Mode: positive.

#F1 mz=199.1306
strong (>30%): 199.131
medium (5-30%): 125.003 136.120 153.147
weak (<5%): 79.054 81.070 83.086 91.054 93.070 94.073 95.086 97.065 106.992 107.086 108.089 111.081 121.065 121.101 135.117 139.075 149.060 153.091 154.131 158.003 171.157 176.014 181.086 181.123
Not annotated. Retention 401 s.

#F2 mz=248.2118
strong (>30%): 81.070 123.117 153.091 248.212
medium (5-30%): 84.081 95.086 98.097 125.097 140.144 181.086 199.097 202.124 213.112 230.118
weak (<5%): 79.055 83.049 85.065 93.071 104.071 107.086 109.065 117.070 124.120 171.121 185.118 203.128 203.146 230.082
By mass alone: 140.144 C9H18N+, 123.117 C9H15+, 107.086 C8H11+, 98.097 C6H12N+, 95.086 C7H11+, 84.081 C5H10N+, 81.070 C6H9+, 79.055 C6H7+. Retention 400 s.

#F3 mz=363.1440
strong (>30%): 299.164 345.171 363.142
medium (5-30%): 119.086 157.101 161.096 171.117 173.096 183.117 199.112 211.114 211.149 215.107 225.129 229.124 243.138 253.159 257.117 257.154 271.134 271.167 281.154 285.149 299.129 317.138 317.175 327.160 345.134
Ion C19H23O7+, likely [M+H]+ of C19H22O7; structure open. Confidence 0.89. Retention 402 s.
Peak formulas, by exact mass: 363.142: precursor | 345.134: C19H21O6+ (loss of H2O) | 317.138: C18H21O5+ (loss of CH2O2) | 299.129: C18H19O4+ (loss of CH2O2 + H2O) | 285.149: C18H21O3+ (loss of CH2O4) | 271.134: C17H19O3+ (loss of C2H4O4) | 257.154: C17H21O2+ | 257.117: C16H17O3+ | 243.138: C16H19O2+ | 229.124: C15H17O2+ | 215.107: C14H15O2+ | 211.149: C16H19+ | 199.112: C14H15O+ | 183.117: C14H15+ | 173.096: C12H13O+ | 171.117: C13H15+ | 161.096: C11H13O+ | 157.101: C12H13+ | 119.086: C9H11+

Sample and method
Source given for the study: environmental samples
Acquired on: Q Exactive
Method: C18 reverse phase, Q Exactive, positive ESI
Extract: solid phase extraction (PPL), methanol
Material: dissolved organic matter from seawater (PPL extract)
Dataset: Lab ETNP 2017 and 2018
MassIVE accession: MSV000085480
